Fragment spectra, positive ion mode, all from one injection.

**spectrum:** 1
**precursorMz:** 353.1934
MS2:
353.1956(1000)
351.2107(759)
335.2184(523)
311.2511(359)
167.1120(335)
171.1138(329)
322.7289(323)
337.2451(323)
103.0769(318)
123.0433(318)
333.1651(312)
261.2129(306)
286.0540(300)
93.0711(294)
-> Tentative composition C17H30NaO6+. This ion alone may not settle the call. Much of the strong signal is not assigned to this ion. Observed at 293 s.

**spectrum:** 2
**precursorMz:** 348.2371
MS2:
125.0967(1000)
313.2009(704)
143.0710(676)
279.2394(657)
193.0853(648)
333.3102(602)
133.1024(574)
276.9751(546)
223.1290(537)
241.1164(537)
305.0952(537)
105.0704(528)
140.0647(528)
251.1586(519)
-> Mass differences fit H2O + NH3 to 313.2009. Small ions: 125.0967 C8H13O+, 105.0704 C8H9+. Formula: undetermined. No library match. Observed at 294 s.

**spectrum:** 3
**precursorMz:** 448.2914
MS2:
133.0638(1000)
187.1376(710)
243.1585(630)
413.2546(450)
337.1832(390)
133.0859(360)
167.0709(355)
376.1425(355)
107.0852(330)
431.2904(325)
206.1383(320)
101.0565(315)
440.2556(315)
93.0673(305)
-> Mass differences fit H2O + NH3 to 413.2546. Small ions: 107.0852 C8H11+. Formula: undetermined. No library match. Observed at 295 s.

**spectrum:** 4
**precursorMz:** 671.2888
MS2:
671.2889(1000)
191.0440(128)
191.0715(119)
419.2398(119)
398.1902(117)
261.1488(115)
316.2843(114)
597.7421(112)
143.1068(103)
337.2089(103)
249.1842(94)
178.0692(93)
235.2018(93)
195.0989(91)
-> C30H48NaO15+; most likely C30H48O15 as [M+Na]+. No structure assigned. Likely class: Carboxylic acids and derivatives. This ion alone may not settle the call. (p = 0.86). Observed at 299 s.
Peak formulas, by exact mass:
- 143.1068 = C8H15O2+
- 191.0715 = C11H11O3+
- 195.0989 = C9H16NaO3+
- 235.2018 = C14H28NaO+
- 261.1488 = C16H21O3+
- 671.2889 = precursor

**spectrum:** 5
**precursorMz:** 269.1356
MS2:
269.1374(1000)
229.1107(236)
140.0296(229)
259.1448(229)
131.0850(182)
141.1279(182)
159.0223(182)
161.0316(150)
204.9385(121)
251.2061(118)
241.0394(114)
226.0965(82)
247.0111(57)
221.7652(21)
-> Ion formula C12H22NaO5+; adduct and structure open. This ion alone may not settle the call. Observed at 301 s.

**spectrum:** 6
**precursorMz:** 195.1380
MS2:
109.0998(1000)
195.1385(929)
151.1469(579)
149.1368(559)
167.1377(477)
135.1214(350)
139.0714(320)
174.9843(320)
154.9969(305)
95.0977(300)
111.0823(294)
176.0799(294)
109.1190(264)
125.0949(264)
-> Ion formula C12H19O2+; adduct and structure open. Much of the strong signal is not assigned to this ion. Observed at 304 s.

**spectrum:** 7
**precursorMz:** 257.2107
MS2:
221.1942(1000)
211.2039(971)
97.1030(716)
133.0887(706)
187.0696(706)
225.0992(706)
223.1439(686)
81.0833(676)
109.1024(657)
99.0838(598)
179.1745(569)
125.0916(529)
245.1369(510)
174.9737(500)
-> Ion formula C15H29O3+; adduct and structure open. Much of the strong signal is not assigned to this ion. Observed at 304 s.

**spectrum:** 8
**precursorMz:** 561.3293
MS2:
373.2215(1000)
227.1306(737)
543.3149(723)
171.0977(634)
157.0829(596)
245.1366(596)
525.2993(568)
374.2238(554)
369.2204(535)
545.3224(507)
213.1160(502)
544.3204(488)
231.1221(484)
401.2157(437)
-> Tentative composition C28H49O11+. A better scan would help confirm this. Observed at 306 s.

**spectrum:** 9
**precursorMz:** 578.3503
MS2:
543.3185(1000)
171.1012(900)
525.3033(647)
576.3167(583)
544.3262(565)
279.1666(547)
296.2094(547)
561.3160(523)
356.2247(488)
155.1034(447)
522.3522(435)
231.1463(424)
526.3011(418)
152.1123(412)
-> Tentative composition C28H52NO11+. A better scan would help confirm this. Observed at 306 s.

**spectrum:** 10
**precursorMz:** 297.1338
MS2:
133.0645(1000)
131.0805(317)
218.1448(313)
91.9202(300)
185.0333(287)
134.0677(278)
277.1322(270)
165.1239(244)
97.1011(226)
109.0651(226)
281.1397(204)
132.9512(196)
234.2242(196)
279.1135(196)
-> Small ions: 131.0805 C5H11N2O2+, 97.1011 C7H13+. Formula: undetermined. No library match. Observed at 307 s.

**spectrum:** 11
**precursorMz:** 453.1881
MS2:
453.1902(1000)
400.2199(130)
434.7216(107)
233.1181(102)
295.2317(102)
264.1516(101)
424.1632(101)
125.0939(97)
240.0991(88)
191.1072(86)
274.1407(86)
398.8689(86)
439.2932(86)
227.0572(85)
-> Tentative composition C24H30NaO7+. This ion alone may not settle the call. Observed at 307 s.

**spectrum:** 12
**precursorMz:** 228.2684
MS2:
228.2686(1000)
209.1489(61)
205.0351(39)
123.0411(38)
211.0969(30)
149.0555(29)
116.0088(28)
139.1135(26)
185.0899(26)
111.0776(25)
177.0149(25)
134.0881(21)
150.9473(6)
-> Tentative composition C15H34N+. Observed at 311 s.

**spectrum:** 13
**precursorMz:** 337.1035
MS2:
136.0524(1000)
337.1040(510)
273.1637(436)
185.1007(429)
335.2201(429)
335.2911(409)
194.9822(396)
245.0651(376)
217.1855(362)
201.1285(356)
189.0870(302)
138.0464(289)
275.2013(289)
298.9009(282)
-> Tentative composition C18H18NaO5+. This ion alone may not settle the call. Much of the strong signal is not assigned to this ion. Observed at 311 s.

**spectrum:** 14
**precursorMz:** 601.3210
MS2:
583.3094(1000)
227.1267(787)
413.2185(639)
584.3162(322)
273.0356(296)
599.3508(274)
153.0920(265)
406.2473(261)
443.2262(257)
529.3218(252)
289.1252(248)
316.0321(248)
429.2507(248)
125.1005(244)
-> Mass differences fit H2O to 583.3094. Small ions: 153.0920 C9H13O2+. Ranked ion formulas (unconfirmed): C28H50NaO12+ 0.09. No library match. Observed at 317 s.

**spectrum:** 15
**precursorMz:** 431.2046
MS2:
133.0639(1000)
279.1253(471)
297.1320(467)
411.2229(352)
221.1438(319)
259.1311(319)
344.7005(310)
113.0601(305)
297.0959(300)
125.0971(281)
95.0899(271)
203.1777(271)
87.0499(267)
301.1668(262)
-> Tentative composition C24H31O7+. A better scan would help confirm this. Much of the strong signal is not assigned to this ion. Observed at 317 s.

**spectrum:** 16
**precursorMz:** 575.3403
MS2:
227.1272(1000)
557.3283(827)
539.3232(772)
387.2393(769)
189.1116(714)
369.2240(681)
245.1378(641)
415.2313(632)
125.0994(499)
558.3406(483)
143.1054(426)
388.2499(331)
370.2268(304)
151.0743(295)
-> C29H51O11+; most likely C29H50O11 as [M+H]+. No structure assigned. A better scan would help confirm this. (p = 0.76). Observed at 319 s.
Peak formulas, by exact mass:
- 143.1054 = C8H15O2+
- 151.0743 = C9H11O2+
- 189.1116 = C9H17O4+
- 227.1272 = C12H19O4+
- 245.1378 = C12H21O5+
- 369.2240 = C20H33O6+
- 387.2393 = C20H35O7+ (loss of C9H16O4)
- 415.2313 = C21H35O8+ (loss of C8H16O3)
- 539.3232 = C29H47O9+ (loss of 2 H2O)
- 557.3283 = C29H49O10+ (loss of H2O)
- 558.3406 = C29H50O10+•

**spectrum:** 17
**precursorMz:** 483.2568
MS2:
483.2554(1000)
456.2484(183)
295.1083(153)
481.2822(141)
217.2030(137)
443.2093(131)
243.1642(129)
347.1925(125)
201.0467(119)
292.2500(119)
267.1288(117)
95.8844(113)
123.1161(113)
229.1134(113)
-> Tentative composition C23H40NaO9+. This ion alone may not settle the call. Much of the strong signal is not assigned to this ion. Observed at 320 s.

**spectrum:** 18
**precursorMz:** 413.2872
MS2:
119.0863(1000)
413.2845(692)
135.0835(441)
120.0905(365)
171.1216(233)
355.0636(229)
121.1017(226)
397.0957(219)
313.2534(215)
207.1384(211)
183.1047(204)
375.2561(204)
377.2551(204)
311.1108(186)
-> Small ions: 121.1017 C9H13+, 119.0863 C9H11+. Formula: undetermined. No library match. Observed at 321 s.

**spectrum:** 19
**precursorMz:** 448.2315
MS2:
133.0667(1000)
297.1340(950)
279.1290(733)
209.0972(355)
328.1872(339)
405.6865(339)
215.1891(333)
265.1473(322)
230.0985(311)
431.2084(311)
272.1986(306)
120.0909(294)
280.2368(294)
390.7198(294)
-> Tentative composition C24H34NO7+. This ion alone may not settle the call. Observed at 321 s.

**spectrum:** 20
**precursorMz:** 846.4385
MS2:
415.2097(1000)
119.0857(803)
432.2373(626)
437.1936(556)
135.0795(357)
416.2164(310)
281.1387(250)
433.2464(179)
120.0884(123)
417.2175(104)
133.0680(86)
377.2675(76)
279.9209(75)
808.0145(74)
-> Tentative composition C48H64NO12+. This ion alone may not settle the call. (p = 0.68). Observed at 323 s.
Peak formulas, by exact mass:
- 119.0857 = C9H11+
- 135.0795 = C9H11O+
- 281.1387 = C15H21O5+
- 377.2675 = C23H37O4+
- 415.2097 = C24H31O6+
- 416.2164 = C24H32O6+•
- 432.2373 = C24H34NO6+
- 433.2464 = C24H35NO6+•
- 437.1936 = C26H29O6+

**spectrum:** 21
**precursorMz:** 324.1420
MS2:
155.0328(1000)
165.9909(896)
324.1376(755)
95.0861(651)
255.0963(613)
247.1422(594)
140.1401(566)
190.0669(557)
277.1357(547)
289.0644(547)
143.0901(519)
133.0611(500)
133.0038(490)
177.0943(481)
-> Small ions: 95.0861 C7H11+. Formula: undetermined. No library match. Observed at 326 s.

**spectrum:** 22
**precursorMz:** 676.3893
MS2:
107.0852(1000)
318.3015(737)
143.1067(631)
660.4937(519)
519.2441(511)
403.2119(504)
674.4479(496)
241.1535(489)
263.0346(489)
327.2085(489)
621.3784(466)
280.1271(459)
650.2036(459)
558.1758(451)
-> Tentative composition C33H58NO13+. Observed at 327 s.

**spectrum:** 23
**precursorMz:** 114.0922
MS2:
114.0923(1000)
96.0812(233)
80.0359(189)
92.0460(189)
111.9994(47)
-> Ion formula C6H12NO+; adduct and structure open. A better scan would help confirm this. Observed at 328 s.

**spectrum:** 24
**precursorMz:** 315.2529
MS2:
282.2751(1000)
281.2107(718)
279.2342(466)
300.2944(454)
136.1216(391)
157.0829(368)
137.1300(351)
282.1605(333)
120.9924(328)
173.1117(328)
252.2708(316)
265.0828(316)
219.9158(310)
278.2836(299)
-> Tentative composition C18H35O4+. Much of the strong signal is not assigned to this ion. Observed at 329 s.

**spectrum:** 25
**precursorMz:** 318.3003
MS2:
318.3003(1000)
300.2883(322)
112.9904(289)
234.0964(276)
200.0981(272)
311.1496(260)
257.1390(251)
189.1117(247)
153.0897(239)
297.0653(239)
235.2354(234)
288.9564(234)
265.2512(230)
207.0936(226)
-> Ion formula C18H40NO3+; adduct and structure open. Much of the strong signal is not assigned to this ion. Observed at 331 s.

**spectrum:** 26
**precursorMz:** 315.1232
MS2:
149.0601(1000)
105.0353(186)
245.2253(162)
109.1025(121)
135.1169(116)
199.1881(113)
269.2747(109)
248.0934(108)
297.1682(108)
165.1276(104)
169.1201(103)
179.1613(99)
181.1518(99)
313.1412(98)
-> C18H19O5+; most likely C18H18O5 as [M+H]+. No structure assigned. (p = 0.81). Observed at 339 s.
Possible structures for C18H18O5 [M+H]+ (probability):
- Diethylene glycol dibenzoate, O=C(OCCOCCOC(=O)c1ccccc1)c1ccccc1, p=37%
- not listed, p=63%
Peak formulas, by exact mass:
- 135.1169 = C10H15+ (loss of C8H4O5)
- 149.0601 = C9H9O2+ (loss of C9H10O3)

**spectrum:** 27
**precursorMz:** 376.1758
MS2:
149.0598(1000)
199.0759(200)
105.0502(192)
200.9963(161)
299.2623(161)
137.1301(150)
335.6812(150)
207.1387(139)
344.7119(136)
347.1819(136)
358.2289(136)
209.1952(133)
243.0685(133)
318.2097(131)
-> Tentative composition C20H26NO6+. Much of the strong signal is not assigned to this ion. Observed at 339 s.

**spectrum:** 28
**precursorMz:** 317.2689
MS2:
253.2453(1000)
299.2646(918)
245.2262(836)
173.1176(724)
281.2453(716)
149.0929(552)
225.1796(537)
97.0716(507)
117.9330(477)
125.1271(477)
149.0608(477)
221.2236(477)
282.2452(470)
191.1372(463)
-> Tentative composition C18H37O4+. Much of the strong signal is not assigned to this ion. Observed at 341 s.

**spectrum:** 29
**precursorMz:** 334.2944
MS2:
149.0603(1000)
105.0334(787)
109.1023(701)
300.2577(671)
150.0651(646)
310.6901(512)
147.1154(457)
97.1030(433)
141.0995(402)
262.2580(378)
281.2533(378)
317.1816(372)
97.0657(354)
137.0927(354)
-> Tentative composition C18H40NO4+. A better scan would help confirm this. Much of the strong signal is not assigned to this ion. Observed at 341 s.

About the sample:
Species named by the depositors: Homo sapiens
Instrument: maXis
Study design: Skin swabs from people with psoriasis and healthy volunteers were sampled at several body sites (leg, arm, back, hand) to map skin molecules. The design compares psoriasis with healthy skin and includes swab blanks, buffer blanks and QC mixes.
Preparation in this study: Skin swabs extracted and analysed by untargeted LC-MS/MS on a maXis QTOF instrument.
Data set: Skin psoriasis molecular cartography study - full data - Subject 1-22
